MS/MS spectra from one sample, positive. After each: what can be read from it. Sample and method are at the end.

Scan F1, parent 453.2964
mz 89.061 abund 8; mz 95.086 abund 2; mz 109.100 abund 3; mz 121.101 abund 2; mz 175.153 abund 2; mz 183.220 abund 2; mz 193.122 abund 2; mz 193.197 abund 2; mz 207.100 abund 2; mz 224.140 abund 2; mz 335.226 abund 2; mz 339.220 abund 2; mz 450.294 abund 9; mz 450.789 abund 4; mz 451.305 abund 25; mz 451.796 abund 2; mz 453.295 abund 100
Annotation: Fragments with one fitting formula: 95.086 C7H11+, 89.061 C4H9O2+. Formula: undetermined. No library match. RT 7.7 min.

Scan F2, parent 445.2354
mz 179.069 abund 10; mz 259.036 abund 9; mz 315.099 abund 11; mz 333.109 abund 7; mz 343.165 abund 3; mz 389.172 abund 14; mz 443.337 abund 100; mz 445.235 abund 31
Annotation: Precursor loses C4H8 to 389.172. Best ion formula, uncertain: C20H39NaO7P+. Much of the strong signal is not assigned to this ion. RT 8.0 min.

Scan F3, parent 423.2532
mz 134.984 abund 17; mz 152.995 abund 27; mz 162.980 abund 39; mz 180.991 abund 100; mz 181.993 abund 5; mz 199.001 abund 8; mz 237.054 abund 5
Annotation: Tentatively dibutyl 2-dibutoxyphosphorylbutanedioate, CCCCOC(=O)CC(C(=O)OCCCC)P(=O)(OCCCC)OCCCC (C20H39O7P, [M+H]+). A better scan would help confirm this. RT 8.0 min.
Ranked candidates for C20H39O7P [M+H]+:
  dibutyl 2-dibutoxyphosphorylbutanedioate, CCCCOC(=O)CC(C(=O)OCCCC)P(=O)(OCCCC)OCCCC: 0.57
  something else: 0.43

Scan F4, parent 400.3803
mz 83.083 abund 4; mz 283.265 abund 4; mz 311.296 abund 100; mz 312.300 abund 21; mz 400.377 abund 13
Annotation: Best ion formula, uncertain: C24H50NO3+. RT 8.4 min.
Ranked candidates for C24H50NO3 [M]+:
  2-hydroxyethyl-dimethyl-(2-octadecanoyloxyethyl)azanium, CCCCCCCCCCCCCCCCCC(=O)OCC[N+](C)(C)CCO: 0.45
  something else: 0.55

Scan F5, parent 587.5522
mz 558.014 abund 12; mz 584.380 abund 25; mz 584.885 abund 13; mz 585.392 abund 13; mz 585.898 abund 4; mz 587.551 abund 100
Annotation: Best ion formula, uncertain: C36H72N2NaO2+. This ion alone may not settle the call. RT 9.0 min.

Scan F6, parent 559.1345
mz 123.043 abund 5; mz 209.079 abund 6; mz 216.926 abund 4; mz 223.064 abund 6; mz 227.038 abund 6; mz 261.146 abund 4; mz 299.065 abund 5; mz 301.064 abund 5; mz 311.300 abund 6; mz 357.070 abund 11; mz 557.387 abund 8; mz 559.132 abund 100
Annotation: Likely siloxane background ion. A better scan would help confirm this. RT 9.0 min.

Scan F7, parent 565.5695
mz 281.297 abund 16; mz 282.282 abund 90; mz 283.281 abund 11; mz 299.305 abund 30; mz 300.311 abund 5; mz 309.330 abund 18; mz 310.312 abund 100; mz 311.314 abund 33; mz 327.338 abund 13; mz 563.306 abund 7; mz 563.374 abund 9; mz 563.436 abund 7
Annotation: Best ion formula, uncertain: C36H73N2O2+. The call may need more than this one scan. RT 9.1 min.
Ranked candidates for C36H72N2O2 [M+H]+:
  N-[2-(hexadecanoylamino)ethyl]octadecanamide, CCCCCCCCCCCCCCCCCC(=O)NCCNC(=O)CCCCCCCCCCCCCCC: 0.08
  CCCCCCCCCCCCCCCC(=O)NCCN(CC)C(=O)CCCCCCCCCCCCCCC (in silico): 0.04
  something else: 0.88

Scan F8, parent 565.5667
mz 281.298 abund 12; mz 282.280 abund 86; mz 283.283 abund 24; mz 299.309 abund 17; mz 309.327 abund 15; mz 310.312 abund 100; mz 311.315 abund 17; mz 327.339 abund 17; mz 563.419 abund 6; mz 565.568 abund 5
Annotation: Tentatively N-[2-(hexadecanoylamino)ethyl]octadecanamide, CCCCCCCCCCCCCCCCCC(=O)NCCNC(=O)CCCCCCCCCCCCCCC or a related isomer (C36H72N2O2, [M+H]+). Likely class: Fatty Acyls. RT 9.5 min.
Ranked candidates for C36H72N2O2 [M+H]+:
  N-[2-(hexadecanoylamino)ethyl]octadecanamide, CCCCCCCCCCCCCCCCCC(=O)NCCNC(=O)CCCCCCCCCCCCCCC: 0.43
  something else: 0.57

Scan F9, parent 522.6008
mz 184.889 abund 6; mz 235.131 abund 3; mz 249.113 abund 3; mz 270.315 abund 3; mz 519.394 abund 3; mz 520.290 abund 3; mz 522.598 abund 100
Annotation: Best ion formula, uncertain: C36H76N+. A better scan would help confirm this. RT 9.6 min.

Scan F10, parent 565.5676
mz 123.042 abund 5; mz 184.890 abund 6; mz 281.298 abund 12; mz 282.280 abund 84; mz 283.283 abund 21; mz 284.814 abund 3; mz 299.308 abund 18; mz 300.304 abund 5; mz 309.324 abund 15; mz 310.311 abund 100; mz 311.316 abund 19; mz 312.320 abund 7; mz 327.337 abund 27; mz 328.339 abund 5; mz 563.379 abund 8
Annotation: Tentatively N-[2-(hexadecanoylamino)ethyl]octadecanamide, CCCCCCCCCCCCCCCCCC(=O)NCCNC(=O)CCCCCCCCCCCCCCC or a related isomer (C36H72N2O2, [M+H]+). Likely class: Fatty Acyls. RT 10.0 min.
Ranked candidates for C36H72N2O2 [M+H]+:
  N-[2-(hexadecanoylamino)ethyl]octadecanamide, CCCCCCCCCCCCCCCCCC(=O)NCCNC(=O)CCCCCCCCCCCCCCC: 0.42
  something else: 0.58

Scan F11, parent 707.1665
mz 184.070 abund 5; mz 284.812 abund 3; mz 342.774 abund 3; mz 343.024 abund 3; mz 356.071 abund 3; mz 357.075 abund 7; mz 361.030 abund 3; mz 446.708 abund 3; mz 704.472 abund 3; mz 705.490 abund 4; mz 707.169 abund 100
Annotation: Likely siloxane background ion. A better scan would help confirm this. RT 10.1 min.

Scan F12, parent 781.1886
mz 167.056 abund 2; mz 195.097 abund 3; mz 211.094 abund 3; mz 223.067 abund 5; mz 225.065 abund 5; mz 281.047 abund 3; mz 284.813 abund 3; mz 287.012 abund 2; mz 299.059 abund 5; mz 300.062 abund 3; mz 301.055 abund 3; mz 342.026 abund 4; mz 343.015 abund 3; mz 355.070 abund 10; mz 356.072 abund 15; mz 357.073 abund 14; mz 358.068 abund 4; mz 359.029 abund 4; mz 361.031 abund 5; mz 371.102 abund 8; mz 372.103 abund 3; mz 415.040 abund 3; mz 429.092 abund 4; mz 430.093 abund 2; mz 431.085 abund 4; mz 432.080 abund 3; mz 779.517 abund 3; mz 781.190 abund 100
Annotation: Likely siloxane background ion. A better scan would help confirm this. RT 10.6 min.

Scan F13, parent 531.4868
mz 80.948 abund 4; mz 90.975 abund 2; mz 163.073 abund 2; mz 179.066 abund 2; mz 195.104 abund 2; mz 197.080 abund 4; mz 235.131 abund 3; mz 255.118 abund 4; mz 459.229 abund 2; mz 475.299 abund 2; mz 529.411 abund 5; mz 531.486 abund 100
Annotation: Composition C32H64N2NaO2+; not identified further. This ion alone may not settle the call. RT 11.2 min.

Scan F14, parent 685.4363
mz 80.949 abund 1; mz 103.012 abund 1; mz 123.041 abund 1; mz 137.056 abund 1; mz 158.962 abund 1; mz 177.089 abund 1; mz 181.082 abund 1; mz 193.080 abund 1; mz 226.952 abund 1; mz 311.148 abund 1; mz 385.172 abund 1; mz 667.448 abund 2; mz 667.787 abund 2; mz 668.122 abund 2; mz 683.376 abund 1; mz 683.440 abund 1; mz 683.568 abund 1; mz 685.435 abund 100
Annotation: Composition C42H63NaO4P+; not identified further. This ion alone may not settle the call. RT 11.9 min.

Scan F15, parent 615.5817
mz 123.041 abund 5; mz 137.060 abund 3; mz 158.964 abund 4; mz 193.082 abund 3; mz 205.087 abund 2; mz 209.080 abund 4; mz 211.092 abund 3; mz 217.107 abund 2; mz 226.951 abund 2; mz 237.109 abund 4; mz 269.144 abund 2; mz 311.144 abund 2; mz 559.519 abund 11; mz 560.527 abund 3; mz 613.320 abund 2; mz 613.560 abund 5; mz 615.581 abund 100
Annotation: Precursor loses C4H8 to 559.519. Best ion formula, uncertain: C38H76N2NaO2+. This ion alone may not settle the call. RT 12.0 min.

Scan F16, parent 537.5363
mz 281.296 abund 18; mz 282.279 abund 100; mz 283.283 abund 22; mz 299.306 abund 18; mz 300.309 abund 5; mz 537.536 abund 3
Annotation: Tentatively N-[2-(hexadecanoylamino)ethyl]hexadecanamide, CCCCCCCCCCCCCCCC(=O)NCCNC(=O)CCCCCCCCCCCCCCC or a related isomer (C34H68N2O2, [M+H]+). Likely class: Fatty Acyls. RT 12.0 min.
Ranked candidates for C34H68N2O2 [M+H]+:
  N-[2-(hexadecanoylamino)ethyl]hexadecanamide, CCCCCCCCCCCCCCCC(=O)NCCNC(=O)CCCCCCCCCCCCCCC: 0.55
  something else: 0.45

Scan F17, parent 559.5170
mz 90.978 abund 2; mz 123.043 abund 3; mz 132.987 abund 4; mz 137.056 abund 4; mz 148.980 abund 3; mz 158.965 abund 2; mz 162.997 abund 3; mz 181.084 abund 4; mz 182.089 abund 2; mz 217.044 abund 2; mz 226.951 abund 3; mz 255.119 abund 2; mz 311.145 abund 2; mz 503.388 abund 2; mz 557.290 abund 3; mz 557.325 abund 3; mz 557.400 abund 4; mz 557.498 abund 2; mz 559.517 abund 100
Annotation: Composition C34H68N2NaO2+; not identified further. This ion alone may not settle the call. RT 12.4 min.

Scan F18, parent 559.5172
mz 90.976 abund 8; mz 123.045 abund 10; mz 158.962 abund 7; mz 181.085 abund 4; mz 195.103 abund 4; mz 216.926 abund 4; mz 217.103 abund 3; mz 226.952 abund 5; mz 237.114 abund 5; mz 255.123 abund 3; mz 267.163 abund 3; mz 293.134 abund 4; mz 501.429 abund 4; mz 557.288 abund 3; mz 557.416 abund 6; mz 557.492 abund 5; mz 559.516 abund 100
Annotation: Composition C34H68N2NaO2+; not identified further. This ion alone may not settle the call. RT 12.5 min.

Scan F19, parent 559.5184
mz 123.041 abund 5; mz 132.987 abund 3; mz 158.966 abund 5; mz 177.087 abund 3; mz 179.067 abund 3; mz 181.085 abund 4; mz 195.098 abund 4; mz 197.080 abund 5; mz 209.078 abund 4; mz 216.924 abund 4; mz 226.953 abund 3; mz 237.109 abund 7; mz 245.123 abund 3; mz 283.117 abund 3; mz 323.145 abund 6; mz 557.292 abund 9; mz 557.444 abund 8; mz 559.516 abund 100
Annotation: Composition C34H68N2NaO2+; not identified further. This ion alone may not settle the call. RT 12.6 min.

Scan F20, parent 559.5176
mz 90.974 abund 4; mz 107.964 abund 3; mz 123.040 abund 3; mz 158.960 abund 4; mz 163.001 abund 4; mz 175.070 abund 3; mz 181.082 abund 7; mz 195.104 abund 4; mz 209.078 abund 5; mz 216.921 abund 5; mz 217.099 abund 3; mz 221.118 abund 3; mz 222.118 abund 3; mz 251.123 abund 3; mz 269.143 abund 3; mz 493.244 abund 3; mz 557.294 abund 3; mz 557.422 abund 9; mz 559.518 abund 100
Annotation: Best ion formula, uncertain: C34H68N2NaO2+. This ion alone may not settle the call. RT 12.7 min.

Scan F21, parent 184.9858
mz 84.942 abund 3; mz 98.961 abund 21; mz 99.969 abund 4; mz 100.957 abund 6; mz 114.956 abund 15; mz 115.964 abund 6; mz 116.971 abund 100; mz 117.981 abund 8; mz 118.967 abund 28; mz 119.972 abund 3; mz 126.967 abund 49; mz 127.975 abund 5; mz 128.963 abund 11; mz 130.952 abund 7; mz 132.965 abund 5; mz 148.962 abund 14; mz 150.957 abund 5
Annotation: Likely inorganic or metal-containing ion. RT 13.2 min.

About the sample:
Species: Homo sapiens
MS platform: maXis
Preparation in this study: C18 reversed-phase UPLC coupled to a Bruker Daltonics maXis Impact QTOF mass spectrometer for untargeted metabolomics.
Method: C18 RP-UPLC, Bruker maXis Impact
Dataset: ONR Fecal match - ONR Plasma match
